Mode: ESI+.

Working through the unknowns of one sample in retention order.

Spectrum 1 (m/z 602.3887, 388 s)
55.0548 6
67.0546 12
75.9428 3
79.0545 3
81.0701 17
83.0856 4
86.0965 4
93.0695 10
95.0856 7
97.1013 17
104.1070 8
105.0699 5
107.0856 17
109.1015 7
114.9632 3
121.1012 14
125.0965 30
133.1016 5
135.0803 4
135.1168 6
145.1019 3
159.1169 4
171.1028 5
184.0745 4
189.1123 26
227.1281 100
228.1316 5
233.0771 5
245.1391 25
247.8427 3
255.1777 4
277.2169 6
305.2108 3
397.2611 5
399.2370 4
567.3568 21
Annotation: C31H56NO10+; most likely C31H52O10 as [M+NH4]+. No structure assigned. (p = 0.74).
Fragment ions: 277.2169 C18H29O2+; 245.1391 C12H21O5+; 227.1281 C12H19O4+; 189.1123 C9H17O4+; 135.1168 C10H15+; 135.0803 C9H11O+; 133.1016 C10H13+; 125.0965 C8H13O+; 121.1012 C9H13+; 109.1015 C8H13+; 107.0856 C8H11+; 105.0699 C8H9+; 97.1013 C7H13+; 95.0856 C7H11+; 93.0695 C7H9+; 81.0701 C6H9+; 67.0546 C5H7+; 55.0548 C4H7+
Possible structures for C31H52O10 [M+NH4]+ (probability): CCC(O)CC1CCC(C(C)C(=O)OC(C)CC2CCC(C(C)C(=O)OC(C)CC3CCC(C(C)C(=O)O)O3)O2)O1 (0.39); something else (0.61)

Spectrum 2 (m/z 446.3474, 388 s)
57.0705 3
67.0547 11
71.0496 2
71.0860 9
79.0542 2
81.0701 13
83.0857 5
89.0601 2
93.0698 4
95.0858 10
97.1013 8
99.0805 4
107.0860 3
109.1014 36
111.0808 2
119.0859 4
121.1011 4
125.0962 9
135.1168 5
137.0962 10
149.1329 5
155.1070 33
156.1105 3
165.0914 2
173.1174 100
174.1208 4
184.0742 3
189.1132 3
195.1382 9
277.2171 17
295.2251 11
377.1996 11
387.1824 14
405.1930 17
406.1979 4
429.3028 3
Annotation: Tentative composition C24H48NO6+. (p = 0.84).
Fragment ions: 195.1382 C12H19O2+; 173.1174 C9H17O3+; 155.1070 C9H15O2+; 149.1329 C11H17+; 137.0962 C9H13O+; 135.1168 C10H15+; 125.0962 C8H13O+; 121.1011 C9H13+; 119.0859 C9H11+; 109.1014 C8H13+; 99.0805 C6H11O+; 97.1013 C7H13+; 95.0858 C7H11+; 93.0698 C7H9+; 83.0857 C6H11+; 81.0701 C6H9+; 71.0860 C5H11+; 67.0547 C5H7+
Possible structures for C24H44O6 [M+NH4]+ (probability): Stearolac, CCCCCCCCCCCCCCCCCC(=O)OC(C)C(=O)OC(C)C(=O)O (0.25); Sorbitan monooleate, CCCCCCCCC=CCCCCCCCC(=O)OCC(O)C1OCC(O)C1O (0.07); something else (0.68)

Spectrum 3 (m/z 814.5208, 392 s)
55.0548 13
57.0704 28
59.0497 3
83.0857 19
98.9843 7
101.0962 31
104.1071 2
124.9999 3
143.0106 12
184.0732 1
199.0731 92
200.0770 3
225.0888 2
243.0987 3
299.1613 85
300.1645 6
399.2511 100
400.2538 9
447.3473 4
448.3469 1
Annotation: Tentatively Tri(butoxyethyl)phosphate, CCCCOCCOP(=O)(OCCOCCCC)OCCOCCCC (C18H39O7P, [2M+NH4]+). This ion alone may not settle the call. (p = 0.51).
Fragment ions: 399.2511 C18H40O7P+; 299.1613 C12H28O6P+; 199.0731 C6H16O5P+; 143.0106 C2H8O5P+; 101.0962 C6H13O+; 98.9843 H4O4P+; 83.0857 C6H11+; 57.0704 C4H9+; 55.0548 C4H7+

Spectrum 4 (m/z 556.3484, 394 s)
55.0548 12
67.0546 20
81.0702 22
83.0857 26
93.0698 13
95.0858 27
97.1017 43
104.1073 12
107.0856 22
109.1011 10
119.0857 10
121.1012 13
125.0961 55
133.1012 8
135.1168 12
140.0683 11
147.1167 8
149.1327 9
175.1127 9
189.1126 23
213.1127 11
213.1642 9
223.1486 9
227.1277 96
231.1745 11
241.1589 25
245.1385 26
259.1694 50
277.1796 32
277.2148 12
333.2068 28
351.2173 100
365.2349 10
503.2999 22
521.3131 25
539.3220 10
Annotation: Tentative composition C29H50NO9+. (p = 0.67).
Fragment ions: 539.3220 C29H47O9+ (NH3 lost); 521.3131 C29H45O8+ (H2O + NH3 lost); 503.2999 C29H43O7+ (2 H2O + NH3 lost); 351.2173 C20H31O5+; 333.2068 C20H29O4+; 277.1796 C17H25O3+; 259.1694 C17H23O2+; 245.1385 C12H21O5+; 241.1589 C17H21O+; 231.1745 C16H23O+; 227.1277 C12H19O4+; 223.1486 C17H19+; 213.1642 C16H21+; 213.1127 C11H17O4+; 189.1126 C9H17O4+; 175.1127 C12H15O+; 149.1327 C11H17+; 147.1167 C11H15+; 135.1168 C10H15+; 133.1012 C10H13+; 125.0961 C8H13O+; 121.1012 C9H13+; 119.0857 C9H11+; 109.1011 C8H13+; 107.0856 C8H11+; 104.1073 C5H14NO+; 97.1017 C7H13+; 95.0858 C7H11+; 93.0698 C7H9+; 83.0857 C6H11+; 81.0702 C6H9+; 67.0546 C5H7+; 55.0548 C4H7+

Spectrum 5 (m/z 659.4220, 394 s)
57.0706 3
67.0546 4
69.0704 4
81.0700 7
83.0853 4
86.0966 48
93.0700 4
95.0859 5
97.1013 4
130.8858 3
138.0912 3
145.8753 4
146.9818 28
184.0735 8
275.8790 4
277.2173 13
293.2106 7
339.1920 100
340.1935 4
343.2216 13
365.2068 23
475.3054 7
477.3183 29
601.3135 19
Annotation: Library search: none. Formula: undetermined. Low-mass fragments fit 95.0859 C7H11+, 86.0966 C5H12N+, 81.0700 C6H9+.

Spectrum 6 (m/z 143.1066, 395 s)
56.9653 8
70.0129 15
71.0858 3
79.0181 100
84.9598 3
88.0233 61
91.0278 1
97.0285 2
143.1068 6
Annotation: Tentative composition C8H15O2+. This spectrum alone may not be enough to confirm it. Much of the strong signal is not assigned to this ion.

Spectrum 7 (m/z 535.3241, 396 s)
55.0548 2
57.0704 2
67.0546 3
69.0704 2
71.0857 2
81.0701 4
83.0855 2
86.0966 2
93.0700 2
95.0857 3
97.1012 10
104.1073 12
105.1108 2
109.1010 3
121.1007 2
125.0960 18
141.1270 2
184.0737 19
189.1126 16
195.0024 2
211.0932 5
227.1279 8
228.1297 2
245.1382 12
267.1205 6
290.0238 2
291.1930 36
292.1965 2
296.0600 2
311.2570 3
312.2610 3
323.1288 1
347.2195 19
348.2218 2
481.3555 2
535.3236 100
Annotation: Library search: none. Formula: undetermined. Low-mass fragments fit 121.1007 C9H13+, 109.1010 C8H13+, 104.1073 C5H14NO+, 97.1012 C7H13+, 95.0857 C7H11+, 93.0700 C7H9+, 86.0966 C5H12N+, 83.0855 C6H11+, 81.0701 C6H9+, 71.0857 C5H11+, 69.0704 C5H9+, 67.0546 C5H7+, 57.0704 C4H9+, 55.0548 C4H7+. Possible markers: 104.1073 (choline).

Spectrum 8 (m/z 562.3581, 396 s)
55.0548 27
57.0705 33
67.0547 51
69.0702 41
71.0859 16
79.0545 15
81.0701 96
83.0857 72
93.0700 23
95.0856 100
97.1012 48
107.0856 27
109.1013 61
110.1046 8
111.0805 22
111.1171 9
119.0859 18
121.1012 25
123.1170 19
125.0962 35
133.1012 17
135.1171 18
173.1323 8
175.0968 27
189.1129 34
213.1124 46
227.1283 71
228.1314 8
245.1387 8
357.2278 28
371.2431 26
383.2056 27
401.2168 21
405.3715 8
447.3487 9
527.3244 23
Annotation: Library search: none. Tentative formulas, best first: C28H52NO10+, score 0.68. The first would be C28H48O10 as [M+NH4]+. Assuming C28H52NO10+: fragments: 527.3244 C28H47O9+, 401.2168 C20H33O8+, 371.2431 C20H35O6+, 357.2278 C19H33O6+, 245.1387 C12H21O5+, 227.1283 C12H19O4+, 213.1124 C11H17O4+, 189.1129 C9H17O4+, 175.0968 C8H15O4+, 173.1323 C13H17+, 135.1171 C10H15+, 133.1012 C10H13+, 125.0962 C8H13O+, 123.1170 C9H15+, 121.1012 C9H13+, 119.0859 C9H11+, 111.1171 C8H15+, 111.0805 C7H11O+, 109.1013 C8H13+, 107.0856 C8H11+, 97.1012 C7H13+, 95.0856 C7H11+, 93.0700 C7H9+, 83.0857 C6H11+, 81.0701 C6H9+, 79.0545 C6H7+, 71.0859 C5H11+, 69.0702 C5H9+, 67.0547 C5H7+, 57.0705 C4H9+, 55.0548 C4H7+.

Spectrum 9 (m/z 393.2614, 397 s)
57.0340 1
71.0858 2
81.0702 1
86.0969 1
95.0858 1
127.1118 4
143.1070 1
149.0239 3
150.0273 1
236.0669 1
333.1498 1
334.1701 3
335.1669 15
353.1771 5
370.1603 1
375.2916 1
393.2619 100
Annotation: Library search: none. Formula: undetermined. Low-mass fragments fit 81.0702 C6H9+, 71.0858 C5H11+.

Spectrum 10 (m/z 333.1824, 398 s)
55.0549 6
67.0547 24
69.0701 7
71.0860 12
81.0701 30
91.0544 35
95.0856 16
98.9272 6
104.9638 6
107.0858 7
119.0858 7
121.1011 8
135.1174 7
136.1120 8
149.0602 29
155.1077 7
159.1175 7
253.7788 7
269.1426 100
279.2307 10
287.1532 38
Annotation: The ion is C18H30KO3+. This ion alone may not settle the call.

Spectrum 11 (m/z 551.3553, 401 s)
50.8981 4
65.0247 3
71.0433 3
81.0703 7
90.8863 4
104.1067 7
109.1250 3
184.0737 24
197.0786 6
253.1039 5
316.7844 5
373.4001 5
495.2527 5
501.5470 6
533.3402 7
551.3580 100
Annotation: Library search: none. Formula: undetermined. Low-mass fragments fit 104.1067 C5H14NO+, 81.0703 C6H9+. Possible markers: 104.1067 (choline).

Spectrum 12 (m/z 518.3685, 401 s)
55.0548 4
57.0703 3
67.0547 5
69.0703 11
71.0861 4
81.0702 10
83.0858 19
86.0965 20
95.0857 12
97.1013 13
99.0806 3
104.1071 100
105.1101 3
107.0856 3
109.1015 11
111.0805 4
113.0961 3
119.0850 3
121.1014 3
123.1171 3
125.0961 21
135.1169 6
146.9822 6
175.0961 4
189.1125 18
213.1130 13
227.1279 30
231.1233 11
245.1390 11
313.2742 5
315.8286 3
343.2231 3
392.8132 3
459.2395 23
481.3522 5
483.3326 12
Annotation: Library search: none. Tentative formulas, best first: C27H52NO8+, score 0.72. Assuming C27H52NO8+: fragments: 483.3326 C27H47O7+, 313.2742 C19H37O3+, 245.1390 C12H21O5+, 231.1233 C11H19O5+, 227.1279 C12H19O4+, 213.1130 C11H17O4+, 189.1125 C9H17O4+, 135.1169 C10H15+, 125.0961 C8H13O+, 111.0805 C7H11O+, 109.1015 C8H13+, 97.1013 C7H13+, 95.0857 C7H11+, 83.0858 C6H11+, 81.0702 C6H9+, 71.0861 C5H11+, 69.0703 C5H9+, 67.0547 C5H7+. Mass differences fit H2O + NH3 to 483.3326.

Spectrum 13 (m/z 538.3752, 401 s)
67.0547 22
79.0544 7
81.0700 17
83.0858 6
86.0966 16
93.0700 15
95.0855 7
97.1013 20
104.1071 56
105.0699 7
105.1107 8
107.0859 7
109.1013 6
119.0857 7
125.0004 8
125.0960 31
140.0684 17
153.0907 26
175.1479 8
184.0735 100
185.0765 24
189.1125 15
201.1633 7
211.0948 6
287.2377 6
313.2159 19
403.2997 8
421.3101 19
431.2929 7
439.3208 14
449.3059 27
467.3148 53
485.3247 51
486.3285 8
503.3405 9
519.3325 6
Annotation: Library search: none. Formula: undetermined. Low-mass fragments fit 119.0857 C9H11+, 109.1013 C8H13+, 107.0859 C8H11+, 105.0699 C8H9+, 104.1071 C5H14NO+, 97.1013 C7H13+, 95.0855 C7H11+, 93.0700 C7H9+, 86.0966 C5H12N+, 83.0858 C6H11+, 81.0700 C6H9+, 79.0544 C6H7+, 67.0547 C5H7+. Possible markers: 104.1071 (choline).

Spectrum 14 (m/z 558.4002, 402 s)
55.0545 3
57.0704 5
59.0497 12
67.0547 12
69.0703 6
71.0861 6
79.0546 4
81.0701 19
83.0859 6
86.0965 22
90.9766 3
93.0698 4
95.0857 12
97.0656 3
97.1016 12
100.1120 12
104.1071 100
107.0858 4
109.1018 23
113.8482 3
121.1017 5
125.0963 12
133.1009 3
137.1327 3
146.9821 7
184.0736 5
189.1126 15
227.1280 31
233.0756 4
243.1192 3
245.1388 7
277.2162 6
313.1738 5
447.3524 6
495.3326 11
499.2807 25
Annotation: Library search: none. Tentative formulas, best first: C30H56NO8+, score 0.62. Assuming C30H56NO8+: fragment formulas: 495.3326 C28H47O7+, 277.2162 C18H29O2+, 245.1388 C12H21O5+, 227.1280 C12H19O4+, 189.1126 C9H17O4+, 125.0963 C8H13O+, 121.1017 C9H13+, 109.1018 C8H13+, 107.0858 C8H11+, 97.1016 C7H13+, 95.0857 C7H11+, 83.0859 C6H11+, 81.0701 C6H9+, 79.0546 C6H7+, 71.0861 C5H11+, 69.0703 C5H9+, 67.0547 C5H7+, 59.0497 C3H7O+, 57.0704 C4H9+.

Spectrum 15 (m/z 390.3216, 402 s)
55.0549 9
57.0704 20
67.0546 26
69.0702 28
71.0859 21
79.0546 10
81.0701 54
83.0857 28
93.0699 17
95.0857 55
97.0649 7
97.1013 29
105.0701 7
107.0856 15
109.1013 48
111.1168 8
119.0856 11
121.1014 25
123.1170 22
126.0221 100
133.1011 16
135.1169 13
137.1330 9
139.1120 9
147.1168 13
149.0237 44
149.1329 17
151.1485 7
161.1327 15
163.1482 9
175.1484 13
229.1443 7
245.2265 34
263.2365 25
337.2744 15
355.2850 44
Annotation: Tentative composition C21H44NO5+. This ion alone may not settle the call. (p = 0.89).
Fragment ions: 355.2850 C21H39O4+ (H2O + NH3 lost); 337.2744 C21H37O3+ (2 H2O + NH3 lost); 263.2365 C18H31O+; 245.2265 C18H29+; 175.1484 C13H19+; 163.1482 C12H19+; 161.1327 C12H17+; 151.1485 C11H19+; 149.1329 C11H17+; 147.1168 C11H15+; 139.1120 C9H15O+; 137.1330 C10H17+; 135.1169 C10H15+; 133.1011 C10H13+; 123.1170 C9H15+; 121.1014 C9H13+; 119.0856 C9H11+; 111.1168 C8H15+; 109.1013 C8H13+; 107.0856 C8H11+; 105.0701 C8H9+; 97.1013 C7H13+; 97.0649 C6H9O+; 95.0857 C7H11+; 93.0699 C7H9+; 83.0857 C6H11+; 81.0701 C6H9+; 79.0546 C6H7+; 71.0859 C5H11+; 69.0702 C5H9+; 67.0546 C5H7+; 57.0704 C4H9+; 55.0549 C4H7+

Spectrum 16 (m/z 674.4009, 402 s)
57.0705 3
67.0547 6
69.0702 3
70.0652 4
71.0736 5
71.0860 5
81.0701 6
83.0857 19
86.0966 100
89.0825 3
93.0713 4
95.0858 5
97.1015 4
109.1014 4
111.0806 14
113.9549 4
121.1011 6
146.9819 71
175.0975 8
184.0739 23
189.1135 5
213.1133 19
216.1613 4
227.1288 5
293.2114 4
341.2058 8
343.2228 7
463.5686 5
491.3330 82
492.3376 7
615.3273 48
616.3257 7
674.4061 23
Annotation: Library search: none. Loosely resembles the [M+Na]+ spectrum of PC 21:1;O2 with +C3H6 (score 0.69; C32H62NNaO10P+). Formula: undetermined. Mass differences fit C3H9N to 615.3273. Low-mass fragments fit 121.1011 C9H13+, 111.0806 C7H11O+, 86.0966 C5H12N+, 83.0857 C6H11+, 81.0701 C6H9+, 67.0547 C5H7+.
